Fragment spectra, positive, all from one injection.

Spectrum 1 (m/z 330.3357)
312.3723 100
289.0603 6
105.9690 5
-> Best ion formula, uncertain: C20H44NO2+. A better scan would help confirm this. Some main peaks are unassigned, so the spectrum may be mixed. Observed at 47.2 min. Collision energy 35.

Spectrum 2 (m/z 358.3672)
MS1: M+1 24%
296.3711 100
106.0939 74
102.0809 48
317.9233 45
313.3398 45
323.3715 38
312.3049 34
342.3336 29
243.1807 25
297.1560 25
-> Best ion formula, uncertain: C22H48NO2+. Some main peaks are unassigned, so the spectrum may be mixed. Observed at 47.7 min. Collision energy 35.

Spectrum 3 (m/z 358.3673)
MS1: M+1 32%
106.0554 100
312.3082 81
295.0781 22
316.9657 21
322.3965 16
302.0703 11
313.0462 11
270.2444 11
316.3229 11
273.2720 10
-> Best ion formula, uncertain: C22H48NO2+. Some main peaks are unassigned, so the spectrum may be mixed. Observed at 47.4 min. Collision energy 35.

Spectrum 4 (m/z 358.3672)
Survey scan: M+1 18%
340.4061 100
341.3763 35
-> Best ion formula, uncertain: C22H48NO2+. Some main peaks are unassigned, so the spectrum may be mixed. Observed at 48.7 min. Collision energy 35.

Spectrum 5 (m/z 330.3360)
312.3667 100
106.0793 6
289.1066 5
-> Best ion formula, uncertain: C20H44NO2+. Some main peaks are unassigned, so the spectrum may be mixed. Observed at 47.1 min. Collision energy 35.

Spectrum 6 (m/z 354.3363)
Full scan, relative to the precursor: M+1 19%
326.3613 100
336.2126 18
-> Best ion formula, uncertain: C22H44NO2+. Some main peaks are unassigned, so the spectrum may be mixed. Observed at 48.3 min. Collision energy 35.

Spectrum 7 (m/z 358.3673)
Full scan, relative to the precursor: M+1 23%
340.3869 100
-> Best ion formula, uncertain: C22H48NO2+. Some main peaks are unassigned, so the spectrum may be mixed. Observed at 48.2 min. Collision energy 35.

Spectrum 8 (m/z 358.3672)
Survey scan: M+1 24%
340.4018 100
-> Best ion formula, uncertain: C22H48NO2+. Some main peaks are unassigned, so the spectrum may be mixed. Observed at 47.7 min. Collision energy 35.

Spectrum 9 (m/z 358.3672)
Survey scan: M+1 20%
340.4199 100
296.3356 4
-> Best ion formula, uncertain: C22H48NO2+. Some main peaks are unassigned, so the spectrum may be mixed. Observed at 47.3 min. Collision energy 35.

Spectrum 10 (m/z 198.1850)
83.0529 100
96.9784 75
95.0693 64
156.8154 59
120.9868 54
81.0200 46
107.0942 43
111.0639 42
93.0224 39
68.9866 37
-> Best ion formula, uncertain: C12H24NO+. Some main peaks are unassigned, so the spectrum may be mixed. Observed at 48.9 min. Collision energy 35.

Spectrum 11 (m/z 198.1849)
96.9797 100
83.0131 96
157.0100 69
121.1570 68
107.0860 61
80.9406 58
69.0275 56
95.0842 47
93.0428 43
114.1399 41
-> Best ion formula, uncertain: C12H24NO+. Some main peaks are unassigned, so the spectrum may be mixed. Observed at 47.1 min. Collision energy 35.

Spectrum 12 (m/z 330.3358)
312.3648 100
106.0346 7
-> Best ion formula, uncertain: C20H44NO2+. Some main peaks are unassigned, so the spectrum may be mixed. The spectrum may be mixed. Observed at 47.6 min. Collision energy 35.

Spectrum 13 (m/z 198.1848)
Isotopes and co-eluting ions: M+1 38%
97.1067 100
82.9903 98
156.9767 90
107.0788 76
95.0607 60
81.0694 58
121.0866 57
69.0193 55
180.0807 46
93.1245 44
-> Low-mass fragments fit 81.0694 C6H9+. Formula: undetermined. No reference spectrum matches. Observed at 48.5 min. Collision energy 35.

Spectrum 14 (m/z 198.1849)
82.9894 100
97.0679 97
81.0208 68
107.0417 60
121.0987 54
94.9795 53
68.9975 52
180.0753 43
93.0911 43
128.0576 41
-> Best ion formula, uncertain: C12H24NO+. Some main peaks are unassigned, so the spectrum may be mixed. The spectrum may be mixed. Observed at 47.6 min. Collision energy 35.

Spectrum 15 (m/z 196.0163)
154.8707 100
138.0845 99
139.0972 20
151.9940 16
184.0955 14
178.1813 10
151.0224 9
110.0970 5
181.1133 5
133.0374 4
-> Formula: undetermined. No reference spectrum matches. The spectrum may be mixed. Observed at 48.5 min. Collision energy 35.

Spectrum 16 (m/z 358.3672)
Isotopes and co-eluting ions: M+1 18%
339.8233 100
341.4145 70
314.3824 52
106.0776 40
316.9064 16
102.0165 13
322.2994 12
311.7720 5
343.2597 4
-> Best ion formula, uncertain: C22H48NO2+. Some main peaks are unassigned, so the spectrum may be mixed. Observed at 48.7 min. Collision energy 35.

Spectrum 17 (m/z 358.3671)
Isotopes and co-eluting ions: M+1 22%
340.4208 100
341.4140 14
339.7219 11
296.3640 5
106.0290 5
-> Best ion formula, uncertain: C22H48NO2+. Some main peaks are unassigned, so the spectrum may be mixed. Observed at 48.6 min. Collision energy 35.

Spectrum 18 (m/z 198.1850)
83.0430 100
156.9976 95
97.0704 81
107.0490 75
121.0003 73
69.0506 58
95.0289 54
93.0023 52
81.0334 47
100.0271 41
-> Formula: undetermined. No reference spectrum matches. Observed at 48.1 min. Collision energy 35.

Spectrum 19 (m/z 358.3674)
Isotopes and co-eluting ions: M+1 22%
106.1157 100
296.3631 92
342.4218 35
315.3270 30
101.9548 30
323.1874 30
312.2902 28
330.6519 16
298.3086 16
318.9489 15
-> Best ion formula, uncertain: C22H48NO2+. Some main peaks are unassigned, so the spectrum may be mixed. Observed at 47.0 min. Collision energy 35.

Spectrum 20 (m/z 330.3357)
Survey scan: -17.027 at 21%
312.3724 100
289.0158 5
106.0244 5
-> Best ion formula, uncertain: C20H44NO2+. Some main peaks are unassigned, so the spectrum may be mixed. Observed at 48.5 min. Collision energy 35.

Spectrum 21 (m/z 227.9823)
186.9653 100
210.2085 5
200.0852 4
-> Reads as inorganic or metal-containing ion. A better scan would help confirm this. Estimated probability 0.78. Observed at 48.8 min. Collision energy 35.

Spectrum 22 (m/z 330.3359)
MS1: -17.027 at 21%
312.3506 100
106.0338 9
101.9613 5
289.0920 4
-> Best ion formula, uncertain: C20H44NO2+. Some main peaks are unassigned, so the spectrum may be mixed. Observed at 48.0 min. Collision energy 35.

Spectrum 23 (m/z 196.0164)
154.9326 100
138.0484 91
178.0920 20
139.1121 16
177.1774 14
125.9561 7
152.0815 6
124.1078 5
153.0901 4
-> Formula: undetermined. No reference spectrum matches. The spectrum may be mixed. Observed at 47.2 min. Collision energy 35.

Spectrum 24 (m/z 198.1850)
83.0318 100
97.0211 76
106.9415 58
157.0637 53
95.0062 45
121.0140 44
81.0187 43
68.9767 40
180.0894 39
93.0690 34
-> Best ion formula, uncertain: C12H24NO+. Some main peaks are unassigned, so the spectrum may be mixed. Observed at 48.9 min. Collision energy 35.

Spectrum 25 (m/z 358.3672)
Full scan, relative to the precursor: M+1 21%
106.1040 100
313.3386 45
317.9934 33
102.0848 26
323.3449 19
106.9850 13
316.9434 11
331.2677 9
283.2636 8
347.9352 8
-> Best ion formula, uncertain: C22H48NO2+. Some main peaks are unassigned, so the spectrum may be mixed. Observed at 46.8 min. Collision energy 35.

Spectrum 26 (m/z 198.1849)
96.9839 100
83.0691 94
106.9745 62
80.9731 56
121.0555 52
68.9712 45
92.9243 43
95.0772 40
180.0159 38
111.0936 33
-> Best ion formula, uncertain: C12H24NO+. A better scan would help confirm this. Some main peaks are unassigned, so the spectrum may be mixed. Observed at 48.5 min. Collision energy 35.

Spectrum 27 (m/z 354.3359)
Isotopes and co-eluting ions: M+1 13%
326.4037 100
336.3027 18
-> Best ion formula, uncertain: C22H44NO2+. Some main peaks are unassigned, so the spectrum may be mixed. Observed at 48.7 min. Collision energy 35.

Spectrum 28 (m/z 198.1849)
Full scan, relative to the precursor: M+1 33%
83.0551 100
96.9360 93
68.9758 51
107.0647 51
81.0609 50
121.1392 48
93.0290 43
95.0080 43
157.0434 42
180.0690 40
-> Formula: undetermined. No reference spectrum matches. Observed at 47.1 min. Collision energy 35.

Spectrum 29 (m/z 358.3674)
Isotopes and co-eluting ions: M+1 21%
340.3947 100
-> Best ion formula, uncertain: C22H48NO2+. Some main peaks are unassigned, so the spectrum may be mixed. Observed at 46.9 min. Collision energy 35.

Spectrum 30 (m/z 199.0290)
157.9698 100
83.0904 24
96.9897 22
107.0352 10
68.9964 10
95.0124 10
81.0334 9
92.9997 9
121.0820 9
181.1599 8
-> Low-mass fragments fit 107.0352 C4H3N4+. Formula: undetermined. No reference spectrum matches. The spectrum may be mixed. Observed at 47.8 min. Collision energy 35.

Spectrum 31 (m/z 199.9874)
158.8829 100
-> Reads as inorganic or metal-containing ion. Estimated probability 0.65. Observed at 48.9 min. Collision energy 35.

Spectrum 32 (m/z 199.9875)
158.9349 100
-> Reads as inorganic or metal-containing ion. Estimated probability 0.65. The spectrum may be mixed. Observed at 47.2 min. Collision energy 35.

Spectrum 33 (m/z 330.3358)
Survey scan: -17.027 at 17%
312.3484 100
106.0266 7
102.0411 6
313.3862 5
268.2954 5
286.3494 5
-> Best ion formula, uncertain: C20H44NO2+. Some main peaks are unassigned, so the spectrum may be mixed. Observed at 47.6 min. Collision energy 35.

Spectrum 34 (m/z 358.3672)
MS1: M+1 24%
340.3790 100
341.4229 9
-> Best ion formula, uncertain: C22H48NO2+. Some main peaks are unassigned, so the spectrum may be mixed. Observed at 47.8 min. Collision energy 35.

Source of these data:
Mass spectrometer: LTQ-FT (Thermo Fisher Scientific)
Sample: blank injection
Title: LC-MS analysis of parsley
Accession: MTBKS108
